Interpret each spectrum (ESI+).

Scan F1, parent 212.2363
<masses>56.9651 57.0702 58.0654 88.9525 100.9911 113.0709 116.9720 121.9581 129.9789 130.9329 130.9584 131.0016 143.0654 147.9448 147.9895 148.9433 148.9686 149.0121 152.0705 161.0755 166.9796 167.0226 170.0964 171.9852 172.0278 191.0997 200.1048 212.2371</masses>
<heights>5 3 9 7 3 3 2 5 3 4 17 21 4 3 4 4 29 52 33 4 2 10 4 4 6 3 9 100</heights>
By mass alone: 58.0654 C3H8N+, 57.0702 C4H9+. Retention time: 5.3 min.

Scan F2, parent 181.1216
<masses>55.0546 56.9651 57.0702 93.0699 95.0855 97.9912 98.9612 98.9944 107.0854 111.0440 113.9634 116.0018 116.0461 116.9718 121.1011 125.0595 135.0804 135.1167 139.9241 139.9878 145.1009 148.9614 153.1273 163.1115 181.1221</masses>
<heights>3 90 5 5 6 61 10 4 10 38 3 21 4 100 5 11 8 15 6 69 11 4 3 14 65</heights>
Ion formula C11H17O2+; adduct and structure open. Much of the strong signal is not assigned to this ion. Retention time: 5.5 min.

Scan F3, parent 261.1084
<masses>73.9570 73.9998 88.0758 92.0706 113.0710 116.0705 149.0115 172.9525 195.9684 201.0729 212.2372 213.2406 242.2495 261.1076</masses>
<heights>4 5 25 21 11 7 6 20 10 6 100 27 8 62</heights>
By mass alone: 116.0705 C5H10NO2+, 113.0710 C5H9N2O+, 92.0706 C3H10NO2+, 88.0758 C4H10NO+. Retention time: 5.5 min.

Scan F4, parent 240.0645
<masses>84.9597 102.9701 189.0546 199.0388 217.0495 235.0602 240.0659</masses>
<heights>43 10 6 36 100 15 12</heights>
Probably not a sample metabolite as such: calcium adduct ion, CaC8H14N3O3+. Retention time: 5.6 min.

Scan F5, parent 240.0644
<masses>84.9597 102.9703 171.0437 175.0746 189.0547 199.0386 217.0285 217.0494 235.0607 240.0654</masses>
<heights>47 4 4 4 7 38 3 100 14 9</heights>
Probably not a sample metabolite as such: calcium adduct ion, CaC8H14N3O3+. Retention time: 5.2 min.

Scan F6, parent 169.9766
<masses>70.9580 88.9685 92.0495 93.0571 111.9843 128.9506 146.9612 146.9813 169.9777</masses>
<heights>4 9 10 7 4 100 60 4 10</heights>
Likely inorganic or metal-containing ion. Retention time: 5.4 min.

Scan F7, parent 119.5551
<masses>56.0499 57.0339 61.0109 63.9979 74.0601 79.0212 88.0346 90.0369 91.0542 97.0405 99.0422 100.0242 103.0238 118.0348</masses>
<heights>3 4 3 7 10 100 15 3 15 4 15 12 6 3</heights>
Not annotated. Retention time: 5.2 min.

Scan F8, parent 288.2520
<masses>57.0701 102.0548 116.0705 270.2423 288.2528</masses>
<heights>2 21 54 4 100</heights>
Likely 2-(dodecylamino)-3-hydroxybutanoic acid, CCCCCCCCCCCCNC(C(=O)O)C(C)O or a close isomer (C16H33NO3, [M+H]+). Retention time: 5.4 min.
Peak assignments: 288.2528 precursor | 270.2423 C16H32NO2+ (loss of H2O) | 116.0705 C5H10NO2+ | 102.0548 C4H8NO2+
Possible structures for C16H33NO3 [M+H]+ (probability): 2-(dodecylamino)-3-hydroxybutanoic acid, CCCCCCCCCCCCNC(C(=O)O)C(C)O: 0.35 | 3-[2-hydroxydodecyl(methyl)amino]propanoic acid, CCCCCCCCCCC(O)CN(C)CCC(=O)O: 0.06 | not listed: 0.59

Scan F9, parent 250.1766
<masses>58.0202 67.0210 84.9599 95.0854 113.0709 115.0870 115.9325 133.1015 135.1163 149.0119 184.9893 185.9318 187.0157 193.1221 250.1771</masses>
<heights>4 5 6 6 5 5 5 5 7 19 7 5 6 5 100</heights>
Ion formula C13H25NNaO2+; adduct and structure open. This ion alone may not settle the call. Retention time: 5.5 min.

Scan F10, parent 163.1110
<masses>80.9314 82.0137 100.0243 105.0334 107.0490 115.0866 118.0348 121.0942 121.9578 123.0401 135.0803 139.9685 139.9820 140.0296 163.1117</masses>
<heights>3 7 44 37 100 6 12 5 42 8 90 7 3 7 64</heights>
Tentative composition C11H15O+. Retention time: 5.3 min.
Peak assignments: 163.1117 precursor | 135.0803 C9H11O+ (loss of C2H4) | 107.0490 C7H7O+ (loss of C4H8) | 105.0334 C7H5O+ (loss of C4H10)

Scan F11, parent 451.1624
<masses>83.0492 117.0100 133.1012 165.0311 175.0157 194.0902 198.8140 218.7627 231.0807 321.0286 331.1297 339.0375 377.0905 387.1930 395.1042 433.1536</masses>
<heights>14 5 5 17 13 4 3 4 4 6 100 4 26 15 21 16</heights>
Losses from the precursor: H2O to 433.1536. By mass alone: 133.1012 C10H13+, 83.0492 C5H7O+. Formula candidates: C25H29ClNaO4+ (score 0.10, explains 78%). Retention time: 5.5 min.

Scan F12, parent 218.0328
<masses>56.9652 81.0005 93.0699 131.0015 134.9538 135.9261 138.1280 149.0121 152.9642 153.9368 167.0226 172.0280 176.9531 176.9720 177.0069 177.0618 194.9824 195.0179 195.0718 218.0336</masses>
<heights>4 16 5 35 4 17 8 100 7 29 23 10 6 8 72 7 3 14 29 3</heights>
Likely metal adduct ion. This scan alone may not settle the call. Retention time: 5.5 min.

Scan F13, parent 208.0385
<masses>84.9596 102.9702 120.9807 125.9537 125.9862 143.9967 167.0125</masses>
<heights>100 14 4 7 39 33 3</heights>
Probably not a sample metabolite as such: calcium adduct ion, CaC7H10N3O2+. Retention time: 5.1 min.

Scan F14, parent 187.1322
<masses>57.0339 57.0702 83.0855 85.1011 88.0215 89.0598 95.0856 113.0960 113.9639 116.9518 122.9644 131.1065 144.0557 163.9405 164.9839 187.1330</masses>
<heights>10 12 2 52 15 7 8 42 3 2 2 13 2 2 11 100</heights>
[M+H-H2O]+ of C10H20O4; best candidate, uncertain: [(2R)-2,3-dihydroxypropyl] heptanoate, CCCCCCC(=O)OCC(O)CO. Retention time: 5.2 min.
Peak assignments: 187.1330 precursor | 131.1065 C7H15O2+ (loss of C3H4O) | 113.0960 C7H13O+ (loss of C3H6O2) | 95.0856 C7H11+ (loss of C3H8O3) | 89.0598 C4H9O2+ (loss of C6H10O) | 85.1011 C6H13+ | 83.0855 C6H11+ | 57.0702 C4H9+ | 57.0339 C3H5O+
Possible structures for C10H20O4 [M+H-H2O]+ (probability): [(2R)-2,3-dihydroxypropyl] heptanoate, CCCCCCC(=O)OCC(O)CO: 0.50 | 1,3-dihydroxypropan-2-yl heptanoate, CCCCCCC(=O)OC(CO)CO: 0.05 | not listed: 0.45

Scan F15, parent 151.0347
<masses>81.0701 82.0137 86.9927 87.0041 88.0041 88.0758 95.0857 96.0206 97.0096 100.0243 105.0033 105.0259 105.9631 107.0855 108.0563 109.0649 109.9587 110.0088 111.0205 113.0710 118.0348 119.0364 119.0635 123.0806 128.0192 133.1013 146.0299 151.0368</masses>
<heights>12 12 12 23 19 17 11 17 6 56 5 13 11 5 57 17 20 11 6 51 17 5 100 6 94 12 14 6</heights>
No confident match or formula. Retention time: 5.6 min.

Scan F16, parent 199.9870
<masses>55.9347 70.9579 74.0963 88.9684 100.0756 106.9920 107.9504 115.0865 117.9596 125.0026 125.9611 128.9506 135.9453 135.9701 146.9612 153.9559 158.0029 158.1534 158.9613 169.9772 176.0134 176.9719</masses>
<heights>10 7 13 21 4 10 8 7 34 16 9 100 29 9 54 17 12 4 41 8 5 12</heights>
Likely inorganic or metal-containing ion. Retention time: 5.2 min.

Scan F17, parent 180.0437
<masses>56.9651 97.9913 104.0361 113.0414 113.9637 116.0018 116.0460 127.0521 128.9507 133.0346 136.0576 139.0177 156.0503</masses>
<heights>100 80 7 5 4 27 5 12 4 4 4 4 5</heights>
Probably not a sample metabolite as such: calcium adduct ion, CaC6H10N3O+. Retention time: 5.4 min.

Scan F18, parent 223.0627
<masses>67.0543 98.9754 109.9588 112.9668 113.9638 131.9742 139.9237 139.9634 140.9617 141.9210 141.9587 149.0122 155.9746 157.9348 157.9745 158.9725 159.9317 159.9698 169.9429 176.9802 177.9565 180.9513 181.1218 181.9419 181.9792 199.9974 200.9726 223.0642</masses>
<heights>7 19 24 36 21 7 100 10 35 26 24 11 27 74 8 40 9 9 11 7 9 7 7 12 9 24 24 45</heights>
Likely inorganic or metal-containing ion. This scan alone may not settle the call. Retention time: 5.5 min.

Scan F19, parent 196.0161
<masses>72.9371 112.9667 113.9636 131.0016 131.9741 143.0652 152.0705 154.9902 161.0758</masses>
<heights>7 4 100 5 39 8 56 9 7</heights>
Probably not a sample metabolite as such: iron adduct ion, FeC6H10N3O+. Retention time: 5.6 min.

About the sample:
Sample origin: Elephas maximus
Instrument: Q Exactive
Study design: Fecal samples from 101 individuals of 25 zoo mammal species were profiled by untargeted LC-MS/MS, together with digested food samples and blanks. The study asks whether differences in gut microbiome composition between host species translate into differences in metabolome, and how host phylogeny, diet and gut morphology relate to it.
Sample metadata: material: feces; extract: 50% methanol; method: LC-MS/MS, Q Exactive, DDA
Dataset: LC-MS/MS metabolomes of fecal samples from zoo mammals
Keywords: Feces
